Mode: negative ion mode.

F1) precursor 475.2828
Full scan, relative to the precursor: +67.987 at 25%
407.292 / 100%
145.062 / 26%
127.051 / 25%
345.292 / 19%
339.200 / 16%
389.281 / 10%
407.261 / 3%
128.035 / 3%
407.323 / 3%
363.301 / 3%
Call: Tentative formulas, best first: C26H39N2O6- (82% of fragment height). Losses from the precursor: C3H2O3 to 389.281. Retention time: 2.7 min. CE 30.

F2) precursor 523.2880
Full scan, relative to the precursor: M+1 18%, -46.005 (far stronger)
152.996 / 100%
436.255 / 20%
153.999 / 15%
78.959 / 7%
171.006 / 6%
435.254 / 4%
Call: Composition C24H45NO9P-; not identified further. Class: Glycerophospholipids. The selected precursor is its M+1 isotope peak. (p = 0.98). Retention time: 2.7 min. CE 30.

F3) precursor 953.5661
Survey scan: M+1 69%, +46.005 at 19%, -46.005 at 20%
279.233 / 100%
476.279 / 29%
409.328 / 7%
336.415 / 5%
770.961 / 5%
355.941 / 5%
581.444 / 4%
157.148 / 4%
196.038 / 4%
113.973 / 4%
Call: Tentative composition C46H87N2O14P2-. Class: Glycerophospholipids. (p = 0.84). Retention time: 2.7 min. CE 30.
Assigned peaks: 409.328 C20H45N2O6-; 355.941 C4H8NO14P2-; 279.233 C18H31O2-; 196.038 C5H11NO5P-

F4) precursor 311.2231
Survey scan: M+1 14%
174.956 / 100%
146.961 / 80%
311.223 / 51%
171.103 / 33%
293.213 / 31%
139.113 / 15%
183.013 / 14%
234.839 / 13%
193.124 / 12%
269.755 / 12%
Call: Tentative composition C18H31O4-. Possibly formed in the source. Retention time: 2.7 min. CE 30.

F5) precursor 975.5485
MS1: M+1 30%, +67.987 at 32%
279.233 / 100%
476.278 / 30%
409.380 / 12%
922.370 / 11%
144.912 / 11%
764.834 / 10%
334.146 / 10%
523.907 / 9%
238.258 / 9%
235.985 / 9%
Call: Tentative composition C46H86N2NaO14P2-. Another ion of the same compound would help confirm this. (p = 0.81). Retention time: 2.7 min. CE 30.
Assigned peaks: 279.233 C18H31O2-

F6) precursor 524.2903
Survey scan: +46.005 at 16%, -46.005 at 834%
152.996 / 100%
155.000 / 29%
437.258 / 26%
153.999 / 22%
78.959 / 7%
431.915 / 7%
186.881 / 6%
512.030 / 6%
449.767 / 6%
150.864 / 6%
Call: Composition C24H45NO9P-; not identified further. Class: Glycerophospholipids. The selected precursor is its M+2 isotope peak. (p = 0.94). Retention time: 2.7 min. CE 30.

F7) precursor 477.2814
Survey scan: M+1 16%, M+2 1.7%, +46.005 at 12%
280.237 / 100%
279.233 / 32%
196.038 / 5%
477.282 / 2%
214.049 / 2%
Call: Composition C23H43NO7P-; not identified further. The selected precursor is its M+1 isotope peak. Retention time: 2.7 min. CE 30.

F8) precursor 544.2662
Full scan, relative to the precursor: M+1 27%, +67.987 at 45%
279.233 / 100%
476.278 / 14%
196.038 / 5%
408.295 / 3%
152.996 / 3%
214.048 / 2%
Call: Probably LPE 18:2, C23H44NO7P, as [M-H+HCOONa]-. Another ion of the same compound would help confirm this. (p = 0.84). Retention time: 2.7 min. CE 30.
Assigned peaks: 279.233 C18H31O2-

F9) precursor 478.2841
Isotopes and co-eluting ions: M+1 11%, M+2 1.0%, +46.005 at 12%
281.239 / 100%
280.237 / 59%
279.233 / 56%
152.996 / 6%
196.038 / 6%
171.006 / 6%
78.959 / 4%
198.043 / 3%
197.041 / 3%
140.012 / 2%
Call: A weak lead: LPE 18:2, C23H44NO7P, [M-H]-. The selected precursor is its M+2 isotope peak. (p = 0.63). Retention time: 2.7 min. CE 30.

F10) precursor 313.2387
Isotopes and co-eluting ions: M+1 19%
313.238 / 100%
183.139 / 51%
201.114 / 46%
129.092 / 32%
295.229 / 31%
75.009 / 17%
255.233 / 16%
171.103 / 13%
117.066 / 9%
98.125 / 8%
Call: Probably FA 18:1;O2, C18H34O4, as [M-H]-. (p = 0.78). Retention time: 2.8 min. CE 30.
Assigned peaks: 313.238 precursor; 295.229 C18H31O3- (H2O lost); 255.233 C16H31O2- (C2H2O2 lost); 201.114 C10H17O4-; 183.139 C11H19O2-; 171.103 C9H15O3-; 129.092 C7H13O2-; 75.009 C2H3O3-

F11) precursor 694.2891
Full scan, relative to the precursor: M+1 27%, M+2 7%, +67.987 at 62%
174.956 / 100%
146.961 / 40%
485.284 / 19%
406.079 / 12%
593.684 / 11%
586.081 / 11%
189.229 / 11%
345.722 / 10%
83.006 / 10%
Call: Tentative formulas, best first: C29H50N3O12P2- (67% of fragment height). Retention time: 2.8 min. CE 30.

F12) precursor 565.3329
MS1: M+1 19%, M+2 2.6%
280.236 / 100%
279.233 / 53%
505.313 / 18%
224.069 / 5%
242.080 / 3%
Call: Composition C27H51NO9P-; not identified further. The selected precursor is its M+1 isotope peak. Retention time: 2.8 min. CE 30.

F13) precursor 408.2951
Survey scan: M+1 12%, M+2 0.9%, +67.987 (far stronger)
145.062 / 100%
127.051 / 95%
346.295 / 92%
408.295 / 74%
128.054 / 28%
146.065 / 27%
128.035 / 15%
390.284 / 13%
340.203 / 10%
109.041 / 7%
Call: Probably FA 18:2 amide of glutamine, C23H40N2O4, as [M-H]-. The selected precursor is its M+1 isotope peak. (p = 0.85). Retention time: 2.8 min. CE 30.

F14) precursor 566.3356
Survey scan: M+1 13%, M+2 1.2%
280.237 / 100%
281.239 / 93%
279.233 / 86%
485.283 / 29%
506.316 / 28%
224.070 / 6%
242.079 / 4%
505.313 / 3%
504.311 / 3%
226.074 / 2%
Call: Composition C27H51NO9P-; not identified further. Class: Glycerophospholipids. The selected precursor is its M+2 isotope peak. (p = 0.95). Retention time: 2.8 min. CE 30.

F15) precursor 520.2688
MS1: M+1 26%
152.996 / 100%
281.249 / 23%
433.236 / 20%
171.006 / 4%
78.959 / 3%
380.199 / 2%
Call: A weak lead: LPS 18:2, C24H44NO9P, [M-H]-. (p = 0.51). Retention time: 2.8 min. CE 30.
Assigned peaks: 433.236 C21H38O7P- (C3H5NO2 lost); 281.249 C18H33O2-; 152.996 C3H6O5P-

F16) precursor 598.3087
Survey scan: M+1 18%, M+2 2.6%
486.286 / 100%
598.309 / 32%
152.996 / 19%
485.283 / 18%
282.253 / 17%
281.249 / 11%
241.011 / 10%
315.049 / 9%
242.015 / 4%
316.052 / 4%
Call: Lipid LPI 18:1 (C27H51O12P, [M-H]-); chains and positions are not fixed. The selected precursor is its M+1 isotope peak. (p = 0.93). Retention time: 2.8 min. CE 30.

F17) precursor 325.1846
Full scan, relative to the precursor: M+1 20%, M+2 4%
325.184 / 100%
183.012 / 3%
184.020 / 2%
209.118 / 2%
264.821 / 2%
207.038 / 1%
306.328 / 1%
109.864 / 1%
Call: [M-H]- of C18H30O3S; a weak lead is Dodecylbenzenesulfonic acid, CCCCCCCCCCCCc1ccc(S(=O)(=O)O)cc1 or something close to it. Class: Benzene and substituted derivatives. (p = 0.61). Retention time: 2.8 min. CE 30.
Assigned peaks: 325.184 precursor; 209.118 C12H17O3-; 184.020 C8H8O3S-•; 183.012 C8H7O3S-
Candidates for C18H30O3S [M-H]-, with the chance of each: Dodecylbenzenesulfonic acid, CCCCCCCCCCCCc1ccc(S(=O)(=O)O)cc1 (0.61); 4-dodecan-3-ylbenzenesulfonic acid, CCCCCCCCCC(CC)c1ccc(S(=O)(=O)O)cc1 (0.05); 2-dodecylbenzenesulfonic acid, CCCCCCCCCCCCc1ccccc1S(=O)(=O)O (0.03); not listed (0.31)

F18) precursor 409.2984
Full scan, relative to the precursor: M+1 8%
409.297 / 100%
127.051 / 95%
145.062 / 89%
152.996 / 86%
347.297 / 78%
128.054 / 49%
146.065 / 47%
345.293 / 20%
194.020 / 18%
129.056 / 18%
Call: Tentative composition C23H39N2O4-. The selected precursor is its M+2 isotope peak. Retention time: 2.8 min. CE 30.

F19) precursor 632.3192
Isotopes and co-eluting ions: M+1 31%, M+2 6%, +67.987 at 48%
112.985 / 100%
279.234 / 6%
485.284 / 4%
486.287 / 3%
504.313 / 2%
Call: Tentative composition C28H52NNaO11P-. Another ion of the same compound would help confirm this. (p = 0.80). Retention time: 2.8 min. CE 30.
Assigned peaks: 279.234 C18H31O2-; 112.985 C2H2NaO4-

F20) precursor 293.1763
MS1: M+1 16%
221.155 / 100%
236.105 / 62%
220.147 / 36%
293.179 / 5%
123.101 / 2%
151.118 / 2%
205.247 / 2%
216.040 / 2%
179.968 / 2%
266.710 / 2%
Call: Tentative formulas, best first: C17H25O4- (73% of fragment height). Retention time: 2.8 min. CE 30.

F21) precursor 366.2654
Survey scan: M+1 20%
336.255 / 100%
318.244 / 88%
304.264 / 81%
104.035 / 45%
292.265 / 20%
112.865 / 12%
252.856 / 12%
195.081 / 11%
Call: A weak lead: FA 18:2 amide of serine, C21H37NO4, [M-H]-. (p = 0.66). Retention time: 2.8 min. CE 30.
Assigned peaks: 336.255 C20H34NO3- (CH2O lost); 318.244 C20H32NO2- (CH4O2 lost); 304.264 C20H34NO- (CH2O3 lost); 292.265 C19H34NO- (C2H2O3 lost); 195.081 C14H11O-; 104.035 C3H6NO3-

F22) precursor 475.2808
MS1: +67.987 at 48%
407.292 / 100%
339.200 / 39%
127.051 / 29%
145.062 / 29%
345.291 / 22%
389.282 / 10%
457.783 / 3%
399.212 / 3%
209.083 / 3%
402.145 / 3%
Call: Tentative formulas, best first: C26H39N2O6- (71% of fragment height). Retention time: 2.8 min. CE 30.

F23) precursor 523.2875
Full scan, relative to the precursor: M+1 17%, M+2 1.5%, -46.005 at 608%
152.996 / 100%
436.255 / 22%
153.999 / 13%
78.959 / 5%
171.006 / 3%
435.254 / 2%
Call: Composition C24H45NO9P-; not identified further. Class: Glycerophospholipids. The selected precursor is its M+1 isotope peak. (p = 0.98). Retention time: 2.8 min. CE 30.

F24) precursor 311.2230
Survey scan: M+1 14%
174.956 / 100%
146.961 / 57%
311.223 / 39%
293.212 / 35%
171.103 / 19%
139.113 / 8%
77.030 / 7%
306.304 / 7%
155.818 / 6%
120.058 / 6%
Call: Tentative composition C18H31O4-. Possibly formed in the source. Retention time: 2.8 min. CE 30.

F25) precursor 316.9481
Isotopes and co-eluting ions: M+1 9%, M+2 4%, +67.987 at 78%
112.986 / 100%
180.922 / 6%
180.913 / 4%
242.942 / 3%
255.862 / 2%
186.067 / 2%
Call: Likely inorganic or metal-containing ion. (p = 0.80). Retention time: 2.8 min. CE 30.

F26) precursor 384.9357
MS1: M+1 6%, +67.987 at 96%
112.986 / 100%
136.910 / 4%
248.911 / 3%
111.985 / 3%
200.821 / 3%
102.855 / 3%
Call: Probably not a sample metabolite as such: salt cluster ion, C6O6F9Na2-. (p = 0.94). Retention time: 2.8 min. CE 30.

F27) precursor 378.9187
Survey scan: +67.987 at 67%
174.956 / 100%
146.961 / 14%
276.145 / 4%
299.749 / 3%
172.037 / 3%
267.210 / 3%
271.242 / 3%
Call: Likely inorganic or metal-containing ion. (p = 0.65). Retention time: 2.8 min. CE 30.

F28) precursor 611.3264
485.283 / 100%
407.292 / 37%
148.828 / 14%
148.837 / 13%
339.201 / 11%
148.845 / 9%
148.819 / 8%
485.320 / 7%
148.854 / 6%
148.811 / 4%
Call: Unknown. The spectrum may be mixed. Retention time: 2.8 min. CE 30.

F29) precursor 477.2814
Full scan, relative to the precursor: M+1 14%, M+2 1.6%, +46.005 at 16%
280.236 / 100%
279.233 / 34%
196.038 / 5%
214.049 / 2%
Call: Composition C23H43NO7P-; not identified further. The selected precursor is its M+1 isotope peak. Retention time: 2.9 min. CE 30.

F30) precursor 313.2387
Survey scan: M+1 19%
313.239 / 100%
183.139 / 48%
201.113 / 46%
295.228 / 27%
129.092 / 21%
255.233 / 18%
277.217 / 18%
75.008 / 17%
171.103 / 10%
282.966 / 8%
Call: Probably FA 18:1;O2, C18H34O4, as [M-H]-. (p = 0.77). Retention time: 2.9 min. CE 30.
Assigned peaks: 313.239 precursor; 295.228 C18H31O3- (H2O lost); 277.217 C18H29O2- (2 H2O lost); 255.233 C16H31O2- (C2H2O2 lost); 201.113 C10H17O4-; 183.139 C11H19O2-; 171.103 C9H15O3-; 129.092 C7H13O2-; 75.008 C2H3O3-

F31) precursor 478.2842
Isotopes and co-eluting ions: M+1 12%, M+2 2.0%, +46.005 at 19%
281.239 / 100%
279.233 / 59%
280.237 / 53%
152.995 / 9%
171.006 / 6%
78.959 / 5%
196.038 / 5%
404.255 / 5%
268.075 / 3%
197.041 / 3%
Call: Probably LPE 18:2, C23H44NO7P, as [M-H]-. The selected precursor is its M+2 isotope peak. (p = 0.71). Retention time: 2.9 min. CE 30.

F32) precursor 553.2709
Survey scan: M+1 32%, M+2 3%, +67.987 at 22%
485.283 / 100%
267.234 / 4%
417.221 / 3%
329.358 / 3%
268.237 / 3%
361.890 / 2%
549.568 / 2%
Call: Tentative formulas, best first: C26H41N4O7S- (71% of fragment height). Retention time: 2.9 min. CE 30.

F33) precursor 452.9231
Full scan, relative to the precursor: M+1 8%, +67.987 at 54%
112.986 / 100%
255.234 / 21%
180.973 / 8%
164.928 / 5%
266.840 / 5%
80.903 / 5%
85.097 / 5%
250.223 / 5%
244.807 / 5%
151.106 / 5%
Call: Likely inorganic or metal-containing ion. (p = 0.80). Retention time: 2.9 min. CE 30.

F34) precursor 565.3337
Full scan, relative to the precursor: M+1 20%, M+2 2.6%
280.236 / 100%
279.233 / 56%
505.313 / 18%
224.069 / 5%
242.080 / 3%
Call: Composition C27H51NO9P-; not identified further. The selected precursor is its M+1 isotope peak. Retention time: 2.9 min. CE 30.

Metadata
Organism or sample type: Helicoverpa armigera
Acquired on: Thermo Fusion Tribrid Orbitrap
Preparation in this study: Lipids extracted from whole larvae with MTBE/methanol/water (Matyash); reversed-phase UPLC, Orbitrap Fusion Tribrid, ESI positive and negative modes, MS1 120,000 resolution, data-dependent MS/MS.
Treatment: artificial diet (control)
Material: whole larvae
Time: mid response (12-24 h)
Medium: artificial diet
Method: negative mode
Study: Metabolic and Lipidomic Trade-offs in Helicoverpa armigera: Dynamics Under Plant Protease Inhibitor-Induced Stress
